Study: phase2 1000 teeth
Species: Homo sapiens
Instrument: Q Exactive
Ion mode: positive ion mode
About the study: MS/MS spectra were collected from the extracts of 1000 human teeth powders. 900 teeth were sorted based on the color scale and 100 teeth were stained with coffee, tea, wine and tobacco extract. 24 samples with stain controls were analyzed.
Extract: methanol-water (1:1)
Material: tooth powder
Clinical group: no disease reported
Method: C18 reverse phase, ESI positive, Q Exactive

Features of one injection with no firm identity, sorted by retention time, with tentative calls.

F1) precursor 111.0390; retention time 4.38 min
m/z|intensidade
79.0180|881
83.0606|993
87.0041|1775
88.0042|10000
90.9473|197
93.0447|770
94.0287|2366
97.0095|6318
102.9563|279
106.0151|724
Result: Unassigned.

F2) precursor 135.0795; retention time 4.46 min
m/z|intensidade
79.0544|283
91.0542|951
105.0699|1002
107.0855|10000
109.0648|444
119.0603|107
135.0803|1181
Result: Likely formula C9H10O ([M+H]+, ion C9H11O+). Class: Benzene and substituted derivatives.
Peak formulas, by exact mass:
91.0542 = C7H7+ (C2H4O lost)
105.0699 = C8H9+ (CH2O lost)
107.0855 = C8H11+ (CO lost)
109.0648 = C7H9O+ (C2H2 lost)
135.0803 = C9H11O+ precursor
Structure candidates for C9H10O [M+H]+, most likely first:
3,4-Dimethylbenzaldehyde, Cc1ccc(C=O)cc1C 15%
2,4-Dimethylbenzaldehyde, Cc1ccc(C=O)c(C)c1 7%
3,5-Dimethylbenzaldehyde, Cc1cc(C)cc(C=O)c1 4%
not listed 74%

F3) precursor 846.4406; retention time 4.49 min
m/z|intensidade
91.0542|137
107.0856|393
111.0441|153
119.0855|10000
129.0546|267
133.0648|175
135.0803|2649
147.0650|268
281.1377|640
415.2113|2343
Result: Tentative composition C48H64NO12+. This ion alone may not settle the call.
Peak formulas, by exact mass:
119.0855 = C9H11+
135.0803 = C9H11O+
281.1377 = C15H21O5+
415.2113 = C24H31O6+

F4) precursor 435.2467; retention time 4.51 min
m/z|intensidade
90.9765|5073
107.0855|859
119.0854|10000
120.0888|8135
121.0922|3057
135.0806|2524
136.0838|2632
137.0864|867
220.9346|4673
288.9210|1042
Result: Small ions: 135.0806 C9H11O+, 119.0854 C9H11+, 107.0855 C8H11+.

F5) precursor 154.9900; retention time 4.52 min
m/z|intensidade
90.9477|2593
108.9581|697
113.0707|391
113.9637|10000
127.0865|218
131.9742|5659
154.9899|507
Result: Reads as inorganic or metal-containing ion.

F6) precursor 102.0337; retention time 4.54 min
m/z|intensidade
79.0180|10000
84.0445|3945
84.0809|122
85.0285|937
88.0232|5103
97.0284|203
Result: Unassigned.

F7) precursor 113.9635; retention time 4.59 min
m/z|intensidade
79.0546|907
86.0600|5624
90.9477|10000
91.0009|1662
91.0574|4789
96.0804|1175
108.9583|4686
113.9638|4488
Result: No confident match or formula.

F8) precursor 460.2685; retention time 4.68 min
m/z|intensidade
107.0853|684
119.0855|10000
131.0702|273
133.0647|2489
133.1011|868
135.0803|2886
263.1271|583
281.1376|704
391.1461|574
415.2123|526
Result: Likely formula C26H34O6 ([M+NH4]+, ion C26H38NO6+). This scan alone may not settle the call.
Peak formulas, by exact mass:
107.0853 = C8H11+
119.0855 = C9H11+
133.0647 = C9H9O+
133.1011 = C10H13+
135.0803 = C9H11O+
263.1271 = C15H19O4+ (C11H19NO2 lost)
281.1376 = C15H21O5+ (C11H17NO lost)
415.2123 = C24H31O6+ (C2H7N lost)

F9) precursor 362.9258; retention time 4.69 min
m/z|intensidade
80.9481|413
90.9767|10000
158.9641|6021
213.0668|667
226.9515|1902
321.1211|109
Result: Reads as inorganic or metal-containing ion.

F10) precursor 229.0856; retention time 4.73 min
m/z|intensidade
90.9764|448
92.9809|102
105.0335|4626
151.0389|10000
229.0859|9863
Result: [M+H]+ of C14H12O3; a weak lead is oxybenzone, COc1ccc(C(=O)c2ccccc2)c(O)c1 or something close to it.
Peak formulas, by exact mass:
105.0335 = C7H5O+ (C7H8O2 lost)
151.0389 = C8H7O3+ (C6H6 lost)
229.0859 = C14H13O3+ precursor
Structure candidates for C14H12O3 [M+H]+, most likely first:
oxybenzone, COc1ccc(C(=O)c2ccccc2)c(O)c1 48%
(2-hydroxy-5-methoxyphenyl)-phenylmethanone, COc1ccc(O)c(C(=O)c2ccccc2)c1 7%
(4-hydroxy-3-methoxyphenyl)-phenylmethanone, COc1cc(C(=O)c2ccccc2)ccc1O 4%
not listed 41%

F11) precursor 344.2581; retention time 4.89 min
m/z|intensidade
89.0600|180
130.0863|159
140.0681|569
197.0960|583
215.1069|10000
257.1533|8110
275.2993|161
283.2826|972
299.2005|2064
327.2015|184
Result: Tentative composition C22H34NO2+.
Peak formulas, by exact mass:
215.1069 = C14H15O2+ (C8H19N lost)
257.1533 = C17H21O2+ (C5H13N lost)
299.2005 = C20H27O2+ (C2H7N lost)

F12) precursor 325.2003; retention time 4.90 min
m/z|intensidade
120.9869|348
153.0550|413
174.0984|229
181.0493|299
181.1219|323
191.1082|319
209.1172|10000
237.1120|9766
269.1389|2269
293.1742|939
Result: Likely formula C18H28O5 ([M+H]+, ion C18H29O5+).
Peak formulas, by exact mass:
153.0550 = C8H9O3+ (C10H20O2 lost)
209.1172 = C12H17O3+ (C6H12O2 lost)
237.1120 = C13H17O4+ (C5H12O lost)
269.1389 = C14H21O5+ (C4H8 lost)
293.1742 = C17H25O4+ (CH4O lost)

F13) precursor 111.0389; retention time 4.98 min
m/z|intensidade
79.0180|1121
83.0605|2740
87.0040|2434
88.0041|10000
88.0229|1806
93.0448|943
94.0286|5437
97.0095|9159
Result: No annotation.

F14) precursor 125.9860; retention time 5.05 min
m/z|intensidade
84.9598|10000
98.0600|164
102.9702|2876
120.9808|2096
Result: Reads as calcium adduct ion (CaC3H4NO2+).

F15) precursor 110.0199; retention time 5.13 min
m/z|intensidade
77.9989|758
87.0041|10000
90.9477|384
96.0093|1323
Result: Reads as magnesium adduct ion (MgC2H4N3O+).

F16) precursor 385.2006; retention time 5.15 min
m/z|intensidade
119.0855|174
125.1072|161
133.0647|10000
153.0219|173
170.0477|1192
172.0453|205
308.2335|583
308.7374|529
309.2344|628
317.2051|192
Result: Likely formula C23H28O5 ([M+H]+, ion C23H29O5+). Class: Benzene and substituted derivatives. This scan alone may not settle the call.
Peak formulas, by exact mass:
133.0647 = C9H9O+
Structure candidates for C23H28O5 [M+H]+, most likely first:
C=C(C)C(=O)OCCOc1ccc(C(C)(C)c2ccc(OCCO)cc2)cc1 (in silico) 17%
not listed 83%

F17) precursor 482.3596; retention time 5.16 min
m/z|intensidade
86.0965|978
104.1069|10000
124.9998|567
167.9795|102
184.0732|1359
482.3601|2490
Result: Probably LPC O-16:0, C24H52NO6P, as [M+H]+.
Peak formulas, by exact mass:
86.0965 = C5H12N+
104.1069 = C5H14NO+
124.9998 = C2H6O4P+
184.0732 = C5H15NO4P+
482.3601 = C24H53NO6P+ precursor

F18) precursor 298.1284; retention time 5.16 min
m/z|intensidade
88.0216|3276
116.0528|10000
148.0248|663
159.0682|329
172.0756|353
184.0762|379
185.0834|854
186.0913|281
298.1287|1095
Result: Tentative composition C15H24NOS2+.
Peak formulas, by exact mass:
88.0216 = C3H6NS+
116.0528 = C5H10NS+ (C10H14OS lost)
148.0248 = C5H10NS2+ (C10H14O lost)
298.1287 = C15H24NOS2+ precursor

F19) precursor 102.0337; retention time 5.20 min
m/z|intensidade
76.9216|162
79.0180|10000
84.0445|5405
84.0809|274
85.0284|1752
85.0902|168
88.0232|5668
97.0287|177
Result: Not annotated.

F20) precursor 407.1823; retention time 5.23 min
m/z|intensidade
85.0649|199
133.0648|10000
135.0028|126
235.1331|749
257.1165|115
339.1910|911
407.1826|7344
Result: Tentative composition C23H28NaO5+. Class: Benzene and substituted derivatives.
Peak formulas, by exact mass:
133.0648 = C9H9O+
235.1331 = C14H19O3+ (C9H9NaO2 lost)
407.1826 = C23H28NaO5+ precursor

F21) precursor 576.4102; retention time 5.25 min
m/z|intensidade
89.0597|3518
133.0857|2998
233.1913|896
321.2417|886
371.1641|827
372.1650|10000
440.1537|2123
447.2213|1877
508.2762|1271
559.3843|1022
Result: Likely formula C30H54O9 ([M+NH4]+, ion C30H58NO9+). Much of the strong signal is not assigned to this ion.

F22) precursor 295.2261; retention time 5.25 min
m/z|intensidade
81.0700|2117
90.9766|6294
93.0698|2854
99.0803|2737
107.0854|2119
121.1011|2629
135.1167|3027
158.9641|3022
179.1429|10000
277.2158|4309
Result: Tentatively the lipid FA 18:3;O (C18H30O3, [M+H]+).
Peak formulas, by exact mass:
81.0700 = C6H9+
93.0698 = C7H9+
99.0803 = C6H11O+ (C12H20O2 lost)
107.0854 = C8H11+ (C10H20O3 lost)
121.1011 = C9H13+ (C9H18O3 lost)
135.1167 = C10H15+ (C8H16O3 lost)
179.1429 = C12H19O+ (C6H12O2 lost)
277.2158 = C18H29O2+ (H2O lost)

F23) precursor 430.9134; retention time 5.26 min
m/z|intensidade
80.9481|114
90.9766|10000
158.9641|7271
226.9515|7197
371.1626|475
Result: Reads as salt cluster ion (C6H6O12Na7+).

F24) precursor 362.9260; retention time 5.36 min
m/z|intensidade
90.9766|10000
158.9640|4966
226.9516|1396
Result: Reads as salt cluster ion (C5H5O10Na6+).

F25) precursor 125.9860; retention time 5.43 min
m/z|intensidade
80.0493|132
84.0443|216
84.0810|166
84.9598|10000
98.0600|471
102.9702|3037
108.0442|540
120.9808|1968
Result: Reads as calcium adduct ion (CaC3H4NO2+).

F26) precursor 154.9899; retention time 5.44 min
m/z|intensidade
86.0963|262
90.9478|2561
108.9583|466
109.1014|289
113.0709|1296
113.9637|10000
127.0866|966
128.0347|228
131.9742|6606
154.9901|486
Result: Reads as inorganic or metal-containing ion.

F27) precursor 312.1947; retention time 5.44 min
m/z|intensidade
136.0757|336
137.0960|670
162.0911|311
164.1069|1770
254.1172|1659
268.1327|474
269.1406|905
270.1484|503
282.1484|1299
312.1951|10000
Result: [M+H]+ of C20H25NO2; a weak lead is CC1=CC(=O)C(C(C)C)=CC1=Nc1cc(C(C)C)c(O)cc1C or something close to it.
Peak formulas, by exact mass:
136.0757 = C8H10NO+ (C12H16O lost)
137.0960 = C9H13O+ (C11H13NO lost)
162.0911 = C10H12NO+ (C10H14O lost)
164.1069 = C10H14NO+ (C10H12O lost)
254.1172 = C16H16NO2+ (C4H10 lost)
268.1327 = C17H18NO2+ (C3H8 lost)
269.1406 = C17H19NO2+•
270.1484 = C17H20NO2+ (C3H6 lost)
282.1484 = C18H20NO2+ (C2H6 lost)
312.1951 = C20H26NO2+ precursor
Structure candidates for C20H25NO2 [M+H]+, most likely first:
CC1=CC(=O)C(C(C)C)=CC1=Nc1cc(C(C)C)c(O)cc1C 41%
not listed 59%

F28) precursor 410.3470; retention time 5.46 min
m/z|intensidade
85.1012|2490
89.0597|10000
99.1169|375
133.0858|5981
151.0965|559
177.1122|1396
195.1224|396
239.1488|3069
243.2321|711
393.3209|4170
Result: [M+NH4]+ of C21H44O6; a weak lead is 2-[2-[2-[2-(2-undecoxyethoxy)ethoxy]ethoxy]ethoxy]ethanol, CCCCCCCCCCCOCCOCCOCCOCCOCCO or something close to it. Class: Organooxygen compounds.
Peak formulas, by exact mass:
85.1012 = C6H13+
151.0965 = C6H15O4+
239.1488 = C10H23O6+ (C11H25N lost)
393.3209 = C21H45O6+ (NH3 lost)
Structure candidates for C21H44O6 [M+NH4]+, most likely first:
2-[2-[2-[2-(2-undecoxyethoxy)ethoxy]ethoxy]ethoxy]ethanol, CCCCCCCCCCCOCCOCCOCCOCCOCCO 66%
CC(C)CCCCCCCCOCCOCCOCCOCCOCCO 5%
not listed 29%

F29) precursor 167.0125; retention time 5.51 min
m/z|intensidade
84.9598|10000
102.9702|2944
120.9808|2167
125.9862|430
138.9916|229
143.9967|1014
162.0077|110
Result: Reads as inorganic or metal-containing ion.

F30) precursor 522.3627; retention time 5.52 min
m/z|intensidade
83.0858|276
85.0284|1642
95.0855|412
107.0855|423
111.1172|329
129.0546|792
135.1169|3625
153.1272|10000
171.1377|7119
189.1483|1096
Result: [M+NH4]+ of C26H48O9; probably Rha-C10-C10, CCCCCCCC(CC(=O)O)OC(=O)CC(CCCCCCC)OC1OC(C)C(O)C(O)C1O or a near isomer. Class: Fatty Acyls.
Peak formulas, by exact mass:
85.0284 = C4H5O2+
95.0855 = C7H11+
107.0855 = C8H11+
129.0546 = C6H9O3+
135.1169 = C10H15+
153.1272 = C10H17O+
171.1377 = C10H19O2+
189.1483 = C10H21O3+
Structure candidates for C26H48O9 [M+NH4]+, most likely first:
Rha-C10-C10, CCCCCCCC(CC(=O)O)OC(=O)CC(CCCCCCC)OC1OC(C)C(O)C(O)C1O 76%
not listed 24%

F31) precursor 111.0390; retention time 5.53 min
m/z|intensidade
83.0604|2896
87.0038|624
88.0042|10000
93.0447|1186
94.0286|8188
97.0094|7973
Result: Unknown.

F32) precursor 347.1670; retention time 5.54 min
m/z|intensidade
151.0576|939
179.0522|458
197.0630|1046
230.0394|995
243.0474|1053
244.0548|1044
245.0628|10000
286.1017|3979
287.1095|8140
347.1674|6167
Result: Ranked ion formulas (unconfirmed): C20H27O3S+ (score 0.48, explains 84%).

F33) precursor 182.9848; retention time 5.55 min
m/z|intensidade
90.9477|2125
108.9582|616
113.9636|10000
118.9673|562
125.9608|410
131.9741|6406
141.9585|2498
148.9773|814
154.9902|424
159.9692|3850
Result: Reads as iron adduct ion (FeC5H7N2O2+).

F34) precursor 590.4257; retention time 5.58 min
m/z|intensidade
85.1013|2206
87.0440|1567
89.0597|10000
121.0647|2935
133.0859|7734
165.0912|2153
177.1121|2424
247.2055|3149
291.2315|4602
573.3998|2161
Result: [M+NH4]+ of C31H56O9; a weak lead is CCCCCCCCCc1ccc(OCCOCCOCCOCCOCCOCCOCCOCCO)cc1 or something close to it. Class: Phenol ethers.
Peak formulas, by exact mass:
85.1013 = C6H13+
87.0440 = C4H7O2+
121.0647 = C8H9O+
165.0912 = C10H13O2+
247.2055 = C17H27O+
291.2315 = C19H31O2+
573.3998 = C31H57O9+ (NH3 lost)
Structure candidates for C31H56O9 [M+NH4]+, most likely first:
CCCCCCCCCc1ccc(OCCOCCOCCOCCOCCOCCOCCOCCO)cc1 30%
CCCCCCC(C)(C)c1ccc(OCCOCCOCCOCCOCCOCCOCCOCCO)cc1 20%
not listed 50%
